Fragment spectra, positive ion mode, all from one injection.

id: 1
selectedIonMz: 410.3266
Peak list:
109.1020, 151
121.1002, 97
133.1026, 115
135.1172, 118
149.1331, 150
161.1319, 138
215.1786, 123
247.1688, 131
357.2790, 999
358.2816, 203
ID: Composition C24H44NO4+; not identified further. RT 6.8 min.
Peaks:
  m/z 109.1020 C8H13+
  m/z 133.1026 C10H13+
  m/z 135.1172 C10H15+
  m/z 149.1331 C11H17+
  m/z 357.2790 C24H37O2+ (2 H2O + NH3 lost)
Candidates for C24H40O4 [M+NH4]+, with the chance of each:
  0.11 Hyodeoxycholic acid, CC(CCC(=O)O)C1CCC2C3CC(O)C4CC(O)CCC4(C)C3CCC12C
  0.10 Deoxycholic acid, CC(CCC(=O)O)C1CCC2C3CCC4CC(O)CCC4(C)C3CC(O)C12C
  0.07 CC(CCC(=O)O)C1CCC2C3CCC4CC(O)CCC4(C)C3C(O)CC12C
  0.07 Avideoxycholic acid, CC(CCC(=O)O)C1C(O)CC2C3CCC4CC(O)CCC4(C)C3CCC21C
  0.06 CC(CCC(=O)O)C1CCC2C3CCC4CCC(O)C(O)C4(C)C3CCC12C
  0.59 something else

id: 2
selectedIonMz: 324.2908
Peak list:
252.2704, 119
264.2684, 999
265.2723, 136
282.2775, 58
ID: Probably Cer 20:1;O2, C20H39NO3, as [M+H-H2O]+. RT 7.6 min.
Peaks:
  m/z 252.2704 C17H34N+ (C3H4O2 lost)
  m/z 264.2684 C18H34N+ (C2H4O2 lost)

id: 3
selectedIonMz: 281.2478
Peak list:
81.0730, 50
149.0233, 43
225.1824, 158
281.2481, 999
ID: Ion formula probably C18H33O2+. RT 7.6 min.

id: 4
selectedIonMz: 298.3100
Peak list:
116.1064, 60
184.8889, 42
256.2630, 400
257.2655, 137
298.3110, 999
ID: Likely formula C19H39NO ([M+H]+, ion C19H40NO+). Likely class: Fatty Acyls. RT 9.2 min.
Peaks:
  m/z 116.1064 C6H14NO+
  m/z 256.2630 C16H34NO+ (C3H6 lost)
  m/z 298.3110 C19H40NO+ precursor
Candidates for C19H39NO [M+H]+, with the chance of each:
  0.15 Hexadecanoic acid propylamide, CCCCCCCCCCCCCCCC(=O)NCCC
  0.09 Palmitoylisopropylamide, CCCCCCCCCCCCCCCC(=O)NC(C)C
  0.76 something else

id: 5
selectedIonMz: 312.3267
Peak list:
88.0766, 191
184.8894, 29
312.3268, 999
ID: Composition C20H42NO+; not identified further. RT 9.3 min.
Peaks:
  m/z 88.0766 C4H10NO+
  m/z 312.3268 C20H42NO+ precursor

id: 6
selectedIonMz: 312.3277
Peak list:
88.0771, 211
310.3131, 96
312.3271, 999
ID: Likely formula C20H41NO ([M+H]+, ion C20H42NO+). RT 9.3 min.
Peaks:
  m/z 88.0771 C4H10NO+
  m/z 312.3271 C20H42NO+ precursor
Candidates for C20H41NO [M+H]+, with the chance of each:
  0.34 4-hexadecylmorpholine, CCCCCCCCCCCCCCCCN1CCOCC1
  0.66 something else

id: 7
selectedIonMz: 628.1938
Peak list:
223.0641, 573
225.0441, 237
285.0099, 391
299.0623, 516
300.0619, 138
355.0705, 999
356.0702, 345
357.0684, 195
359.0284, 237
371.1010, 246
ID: Reads as siloxane background ion. RT 9.4 min.

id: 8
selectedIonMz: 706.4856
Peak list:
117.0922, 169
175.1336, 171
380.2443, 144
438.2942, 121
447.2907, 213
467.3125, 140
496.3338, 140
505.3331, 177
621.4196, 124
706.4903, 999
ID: Low-mass fragments fit 117.0922 C6H13O2+. RT 9.8 min.

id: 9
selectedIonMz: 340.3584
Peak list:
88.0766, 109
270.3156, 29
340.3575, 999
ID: Composition C22H46NO+; not identified further. RT 9.9 min.
Peaks:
  m/z 88.0766 C4H10NO+
  m/z 270.3156 C18H40N+ (C4H6O lost)
  m/z 340.3575 C22H46NO+ precursor

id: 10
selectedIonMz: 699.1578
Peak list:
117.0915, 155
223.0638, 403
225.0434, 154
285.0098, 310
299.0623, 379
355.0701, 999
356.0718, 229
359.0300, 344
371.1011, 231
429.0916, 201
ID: Reads as siloxane background ion. RT 9.9 min.

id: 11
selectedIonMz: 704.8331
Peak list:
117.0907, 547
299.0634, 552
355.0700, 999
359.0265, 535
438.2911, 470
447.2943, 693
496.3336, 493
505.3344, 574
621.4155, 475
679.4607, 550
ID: Reads as siloxane background ion. A better scan would help confirm this. RT 10.0 min.

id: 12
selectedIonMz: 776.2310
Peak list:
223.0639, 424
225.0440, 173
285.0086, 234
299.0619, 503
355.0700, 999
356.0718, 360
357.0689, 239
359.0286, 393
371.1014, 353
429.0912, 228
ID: Reads as siloxane background ion. RT 10.4 min.

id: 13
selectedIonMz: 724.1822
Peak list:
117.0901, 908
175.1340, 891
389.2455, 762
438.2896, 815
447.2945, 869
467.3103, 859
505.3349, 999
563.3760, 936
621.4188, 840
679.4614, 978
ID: Unassigned. RT 10.6 min.

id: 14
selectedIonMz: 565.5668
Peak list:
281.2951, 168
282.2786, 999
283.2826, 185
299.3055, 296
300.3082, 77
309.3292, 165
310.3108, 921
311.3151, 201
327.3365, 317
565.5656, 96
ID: [M+H]+ of C36H72N2O2; probably N-[2-(hexadecanoylamino)ethyl]octadecanamide, CCCCCCCCCCCCCCCCCC(=O)NCCNC(=O)CCCCCCCCCCCCCCC or a near isomer. RT 10.8 min.
Peaks:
  m/z 281.2951 C18H37N2+
  m/z 282.2786 C18H36NO+
  m/z 299.3055 C18H39N2O+
  m/z 309.3292 C20H41N2+
  m/z 310.3108 C20H40NO+
  m/z 327.3365 C20H43N2O+
  m/z 565.5656 C36H73N2O2+ precursor
Candidates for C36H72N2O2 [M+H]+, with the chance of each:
  0.73 N-[2-(hexadecanoylamino)ethyl]octadecanamide, CCCCCCCCCCCCCCCCCC(=O)NCCNC(=O)CCCCCCCCCCCCCCC
  0.27 something else

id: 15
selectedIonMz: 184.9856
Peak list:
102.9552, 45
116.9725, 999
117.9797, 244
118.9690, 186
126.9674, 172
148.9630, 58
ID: Reads as inorganic or metal-containing ion. RT 10.8 min.

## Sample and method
Sample origin: Rattus norvegicus
Mass spectrometer: impact
Method: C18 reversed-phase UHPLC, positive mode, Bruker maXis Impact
Material: cecal content
Accession: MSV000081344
